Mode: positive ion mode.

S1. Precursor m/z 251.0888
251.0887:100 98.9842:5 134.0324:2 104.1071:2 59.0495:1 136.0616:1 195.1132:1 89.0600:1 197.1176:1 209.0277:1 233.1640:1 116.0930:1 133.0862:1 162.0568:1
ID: Composition C11H16NaO5+; not identified further. Another ion of the same compound would help confirm this. It comes off at 350 s.

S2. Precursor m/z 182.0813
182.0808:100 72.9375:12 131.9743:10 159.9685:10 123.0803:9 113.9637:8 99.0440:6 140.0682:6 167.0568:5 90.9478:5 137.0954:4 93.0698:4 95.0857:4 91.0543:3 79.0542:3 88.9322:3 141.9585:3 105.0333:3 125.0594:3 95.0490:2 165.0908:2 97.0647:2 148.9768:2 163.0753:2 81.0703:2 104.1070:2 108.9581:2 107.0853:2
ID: Tentative composition C9H12NO3+. It comes off at 379 s.

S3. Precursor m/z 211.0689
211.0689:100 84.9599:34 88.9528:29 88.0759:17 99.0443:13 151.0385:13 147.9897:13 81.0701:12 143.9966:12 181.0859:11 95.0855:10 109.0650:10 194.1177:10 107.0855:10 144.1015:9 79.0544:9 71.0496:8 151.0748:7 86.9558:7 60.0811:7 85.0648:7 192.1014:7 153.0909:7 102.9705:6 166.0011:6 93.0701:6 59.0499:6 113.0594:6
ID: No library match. Formula: undetermined. Low-mass fragments fit 99.0443 C5H7O2+, 88.0759 C4H10NO+, 71.0496 C4H7O+, 60.0811 C3H10N+, 59.0499 C3H7O+. It comes off at 344 s.

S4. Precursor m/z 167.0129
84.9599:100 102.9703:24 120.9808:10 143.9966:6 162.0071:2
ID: Likely inorganic or metal-containing ion. It comes off at 370 s.

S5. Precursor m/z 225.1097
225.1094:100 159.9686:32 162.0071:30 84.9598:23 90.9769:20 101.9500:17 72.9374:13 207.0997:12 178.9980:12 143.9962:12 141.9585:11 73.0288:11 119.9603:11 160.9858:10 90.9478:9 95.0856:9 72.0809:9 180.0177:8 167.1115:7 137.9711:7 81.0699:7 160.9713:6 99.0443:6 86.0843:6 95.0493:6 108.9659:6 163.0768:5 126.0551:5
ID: Tentative composition C10H18NaO4+. The call may need more than this one scan. Much of the strong signal is not assigned to this ion. It comes off at 368 s.

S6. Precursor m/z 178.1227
94.0652:100[C6H8N+ (C5H8O lost)] 178.1221:79[C11H16NO+ (precursor)] 119.0491:27[C8H7O+ (C3H9N lost)] 58.0655:14[C3H8N+] 88.0217:14 105.0334:12[C7H5O+ (C4H11N lost)] 91.0544:9[C7H7+ (C4H9NO lost)] 59.0493:8[C3H7O+] 73.0285:7 95.0682:5 132.0441:5 149.0231:4 159.1174:4 160.0760:4 150.0534:3 135.0304:2 138.0545:2 97.9916:2
ID: Ion C11H16NO+, likely [M+H]+ of C11H15NO; structure open. It comes off at 341 s.
Candidates for C11H15NO [M+H]+, with the chance of each: N-(4-propan-2-ylphenyl)acetamide, CC(=O)Nc1ccc(C(C)C)cc1: 9%; 3-methyl-N-phenylbutanamide, CC(C)CC(=O)Nc1ccccc1: 7%; 4-methyl-N-propan-2-ylbenzamide, Cc1ccc(C(=O)NC(C)C)cc1: 4%; other: 80%

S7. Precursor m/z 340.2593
340.2590:100[C18H34N3O3+ (precursor)] 322.2484:63[C18H32N3O2+ (H2O lost)] 209.1646:50[C12H21N2O+] 114.0913:36[C6H12NO+] 96.0809:31[C6H10N+] 227.1752:20[C12H23N2O2+] 113.1074:16[C6H13N2+] 323.2520:16 301.1413:9 210.1684:8 69.0701:7[C5H9+] 226.1913:6[C12H24N3O+] 115.0948:3 97.0843:3 228.1785:2 97.0649:2 227.1965:1 228.1576:1 115.0754:1
ID: [M+H]+ of C18H33N3O3, probably O=C1CCCCCNC(=O)CCCCCNC(=O)CCCCCN1. Class: Lactams. It comes off at 366 s.
Candidates for C18H33N3O3 [M+H]+, with the chance of each: O=C1CCCCCNC(=O)CCCCCNC(=O)CCCCCN1: 74%; other: 26%

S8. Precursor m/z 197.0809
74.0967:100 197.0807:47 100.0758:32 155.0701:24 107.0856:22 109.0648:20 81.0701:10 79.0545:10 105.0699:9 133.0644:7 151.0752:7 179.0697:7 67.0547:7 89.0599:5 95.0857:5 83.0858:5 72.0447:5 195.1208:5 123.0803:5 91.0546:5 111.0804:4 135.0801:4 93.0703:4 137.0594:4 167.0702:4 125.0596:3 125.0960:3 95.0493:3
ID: Ion C10H13O4+, likely [M+H]+ of C10H12O4; structure open. It comes off at 349 s.

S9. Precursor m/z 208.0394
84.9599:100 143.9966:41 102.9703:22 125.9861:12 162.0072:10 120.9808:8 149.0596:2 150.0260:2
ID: Probably not a sample metabolite as such: calcium adduct ion, CaC7H10N3O2+. It comes off at 343 s.

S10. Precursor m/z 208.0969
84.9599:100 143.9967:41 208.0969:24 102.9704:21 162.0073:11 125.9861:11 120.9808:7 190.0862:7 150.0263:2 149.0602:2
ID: Probably not a sample metabolite as such: calcium adduct ion, CaC5H18N3O3+. It comes off at 386 s.

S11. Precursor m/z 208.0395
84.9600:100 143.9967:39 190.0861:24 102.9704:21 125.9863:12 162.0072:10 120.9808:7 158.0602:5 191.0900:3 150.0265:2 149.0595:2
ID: Probably not a sample metabolite as such: calcium adduct ion, CaC7H10N3O2+. It comes off at 383 s.

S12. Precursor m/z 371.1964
371.1962:100[C21H27N2O4+ (precursor)] 160.0755:44[C10H10NO+] 339.1697:15[C20H23N2O3+ (CH4O lost)] 212.1284:7[C11H18NO3+] 194.1176:6[C11H16NO2+] 161.0791:5 353.1855:4[C21H25N2O3+ (H2O lost)] 340.1741:4 180.1018:3[C10H14NO2+] 132.0807:2[C9H10N+] 134.0963:2[C9H12N+] 321.1620:2 162.0914:2 311.1738:2 354.1905:1 213.1309:1 152.1065:1 195.1989:1 201.1026:1 257.7756:1 275.2259:1
ID: Ion C21H27N2O4+, likely [M+H]+ of C21H26N2O4; structure open. It comes off at 354 s.
Candidates for C21H26N2O4 [M+H]+, with the chance of each: COC(=O)C1C(O)CCC2CN3CCc4c([nH]c5ccc(O)cc45)C3CC21: 6%; COC(=O)C1C(O)CCC2CN3CCc4c(n(O)c5ccccc45)C3CC21: 4%; other: 90%

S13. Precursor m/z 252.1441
217.1069:100[C10H17O5+ (H2O + NH3 lost)] 173.0808:77[C8H13O4+ (C2H9NO2 lost)] 195.1128:60 111.0441:35[C6H7O2+] 155.0703:29[C8H11O3+ (C2H11NO3 lost)] 129.0549:19[C6H9O3+] 101.0598:16[C5H9O2+] 98.9844:16 89.0600:15[C4H9O2+] 218.1104:13 139.0499:10 147.0646:7[C6H11O4+] 107.0703:7[C4H11O3+] 174.0842:7 59.0495:6[C3H7O+] 104.1070:6 103.0753:6[C5H11O2+] 196.1165:5 252.1456:5[C10H22NO6+ (precursor)] 235.1157:5 136.0612:5 83.0494:5[C5H7O+] 199.0968:4[C10H15O4+ (2 H2O + NH3 lost)] 81.0701:4[C6H9+] 178.0864:4 133.0856:3 211.0679:3 55.0546:3
ID: [M+NH4]+ of C10H18O6; a weak lead is 6-[2-(2-hydroxyethoxy)ethoxy]-6-oxohexanoic acid, O=C(O)CCCCC(=O)OCCOCCO or something close to it. It comes off at 336 s.
Candidates for C10H18O6 [M+NH4]+, with the chance of each: 6-[2-(2-hydroxyethoxy)ethoxy]-6-oxohexanoic acid, O=C(O)CCCCC(=O)OCCOCCO: 41%; bis(2-hydroxyethyl) hexanedioate, O=C(CCCCC(=O)OCCO)OCCO: 22%; bis(2-hydroxyethyl) 3-methylpentanedioate, CC(CC(=O)OCCO)CC(=O)OCCO: 4%; other: 33%

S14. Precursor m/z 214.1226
214.1226:100[C14H16NO+ (precursor)] 107.0730:18[C7H9N+•] 74.0967:16 107.0492:11[C7H7O+] 84.9598:8 108.0809:7[C7H10N+] 181.0862:7 88.0758:6[C4H10NO+] 116.0531:6 111.0805:4[C7H11O+] 72.0447:4[C3H6NO+] 179.8715:3 97.0651:3[C6H9O+] 71.0491:3[C4H7O+] 81.0699:3[C6H9+] 127.9306:2 135.0798:2[C9H11O+ (C5H5N lost)] 70.0514:2
ID: Tentative composition C14H16NO+. It comes off at 344 s.
Candidates for C14H15NO [M+H]+, with the chance of each: 5-methyl-2-(4-methylphenoxy)aniline, Cc1ccc(Oc2ccc(C)cc2N)cc1: 5%; Cc1cccc(CCc2ccccc2O)n1 (in silico): 4%; Cc1cccc(CCc2cccc(O)c2)n1 (in silico): 3%; other: 88%

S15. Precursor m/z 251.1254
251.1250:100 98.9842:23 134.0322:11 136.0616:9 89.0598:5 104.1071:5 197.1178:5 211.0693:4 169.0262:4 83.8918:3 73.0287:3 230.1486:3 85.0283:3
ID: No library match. Formula: undetermined. Low-mass fragments fit 104.1071 C5H14NO+, 89.0598 C4H9O2+, 85.0283 C4H5O2+, 73.0287 C3H5O2+. Commonly read as 104.1071 (choline), 89.0598 (polyethylene glycol unit), though other structures fit. It comes off at 371 s.

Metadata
Organism: Mitragyna speciosa
MS platform: Q Exactive Plus
Material: leaf
Method: positive mode, Q Exactive Plus
Strain: red vein
Study: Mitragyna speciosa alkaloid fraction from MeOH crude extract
